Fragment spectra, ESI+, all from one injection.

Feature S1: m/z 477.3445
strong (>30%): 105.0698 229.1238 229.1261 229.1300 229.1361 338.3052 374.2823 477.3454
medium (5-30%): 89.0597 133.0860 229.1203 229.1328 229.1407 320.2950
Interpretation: Low-mass fragments fit 133.0860 C6H13O3+, 105.0698 C8H9+, 89.0597 C4H9O2+. No formula scored well. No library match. Energy setting: 30.

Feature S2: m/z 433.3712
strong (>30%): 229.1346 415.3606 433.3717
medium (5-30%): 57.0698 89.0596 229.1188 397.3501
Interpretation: Precursor loses H2O to 415.3606. Tentative composition C24H50NO5+. What was isolated is the M+1 isotope of that ion. Energy setting: 30.

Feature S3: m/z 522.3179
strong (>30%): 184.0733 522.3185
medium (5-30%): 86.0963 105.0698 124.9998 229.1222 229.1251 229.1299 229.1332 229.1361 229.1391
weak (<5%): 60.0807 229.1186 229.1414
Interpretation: Fragments: 184.0733 C5H15NO4P+, 86.0963 C5H12N+. Tentative composition C25H49NO8P+. Likely class: Glycerophospholipids. Energy setting: 30.

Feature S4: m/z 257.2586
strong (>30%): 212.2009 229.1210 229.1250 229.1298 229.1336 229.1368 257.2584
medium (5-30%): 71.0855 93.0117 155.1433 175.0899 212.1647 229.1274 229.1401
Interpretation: Precursor loses C2H7N to 212.2009. Peaks explained: 212.2009 C13H26NO+, 155.1433 C10H19O+. Tentative composition C15H33N2O+. Much of the strong signal is not assigned to this ion. Energy setting: 30.

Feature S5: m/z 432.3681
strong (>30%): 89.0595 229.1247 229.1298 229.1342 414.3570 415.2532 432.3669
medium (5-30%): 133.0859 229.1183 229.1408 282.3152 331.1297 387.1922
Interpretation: Precursor loses H2O to 414.3570. Fragment formulas: 414.3570 C24H48NO4+, 282.3152 C19H40N+. Tentative composition C24H50NO5+. Energy setting: 30.

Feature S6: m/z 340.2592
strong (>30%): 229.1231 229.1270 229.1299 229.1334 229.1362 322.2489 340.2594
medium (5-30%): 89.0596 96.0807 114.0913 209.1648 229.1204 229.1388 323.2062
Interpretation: Precursor loses H2O to 322.2489. Assigned ions: 322.2489 C18H32N3O2+, 209.1648 C12H21N2O+. Tentative composition C18H34N3O3+. Energy setting: 30.

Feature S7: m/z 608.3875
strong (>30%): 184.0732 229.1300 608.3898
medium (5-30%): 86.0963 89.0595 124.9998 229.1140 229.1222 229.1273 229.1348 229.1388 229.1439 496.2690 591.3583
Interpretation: Low-mass fragments fit 89.0595 C4H9O2+, 86.0963 C5H12N+. No formula scored well. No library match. Energy setting: 30.

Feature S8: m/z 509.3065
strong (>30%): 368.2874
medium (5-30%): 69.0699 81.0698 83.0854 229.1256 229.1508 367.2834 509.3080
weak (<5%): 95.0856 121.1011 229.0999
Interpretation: Precursor loses C2H8NO4P to 368.2874. The ion is C24H47NO8P+. What was isolated is the M+1 isotope of that ion. Energy setting: 30.

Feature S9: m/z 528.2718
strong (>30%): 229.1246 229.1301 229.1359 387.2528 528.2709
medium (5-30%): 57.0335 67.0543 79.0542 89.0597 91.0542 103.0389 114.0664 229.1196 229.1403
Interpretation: Precursor loses C2H8NO4P to 387.2528. Low-mass fragments fit 114.0664 C4H8N3O+, 103.0389 C4H7O3+, 91.0542 C7H7+, 89.0597 C4H9O2+, 79.0542 C6H7+, 67.0543 C5H7+, 57.0335 C3H5O+. No formula scored well. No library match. Energy setting: 30.

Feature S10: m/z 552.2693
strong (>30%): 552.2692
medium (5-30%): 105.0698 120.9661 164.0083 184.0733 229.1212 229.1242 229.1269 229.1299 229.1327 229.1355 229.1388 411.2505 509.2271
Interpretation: Precursor loses C2H8NO4P to 411.2505. Assigned ions: 164.0083 C2H8NNaO4P+, 105.0698 C8H9+. The ion is C26H44NNaO8P+. Energy setting: 30.

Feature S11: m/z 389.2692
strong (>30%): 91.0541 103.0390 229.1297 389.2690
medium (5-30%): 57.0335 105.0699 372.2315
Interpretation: Low-mass fragments fit 105.0699 C8H9+, 103.0390 C4H7O3+, 91.0541 C7H7+, 57.0335 C3H5O+. Often a marker: 91.0541 (benzyl or tropylium); isomers are possible. No formula scored well. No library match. Energy setting: 30.

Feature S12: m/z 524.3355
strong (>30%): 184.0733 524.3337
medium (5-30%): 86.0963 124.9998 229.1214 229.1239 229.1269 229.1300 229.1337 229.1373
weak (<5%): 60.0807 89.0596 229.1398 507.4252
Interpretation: Assigned ions: 184.0733 C5H15NO4P+, 86.0963 C5H12N+. Likely formula C25H50NO8P ([M+H]+, ion C25H51NO8P+). Likely class: Glycerophospholipids. Energy setting: 30.

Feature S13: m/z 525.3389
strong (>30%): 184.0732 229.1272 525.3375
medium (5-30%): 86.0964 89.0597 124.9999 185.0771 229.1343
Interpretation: Likely the lipid PC 17:0 (C25H50NO8P, [M+H]+). What was isolated is the M+1 isotope of that ion. Energy setting: 30.

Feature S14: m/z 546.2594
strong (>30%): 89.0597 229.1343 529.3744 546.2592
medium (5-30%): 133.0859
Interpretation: Likely the lipid PE 19:1 (C24H46NO8P, [M+K]+). This ion alone may not settle the call. Energy setting: 30.

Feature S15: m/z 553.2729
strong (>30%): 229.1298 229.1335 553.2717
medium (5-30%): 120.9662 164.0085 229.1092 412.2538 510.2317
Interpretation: Precursor loses C2H8NO4P to 412.2538. Tentative composition C26H44NNaO8P+. Energy setting: 30.
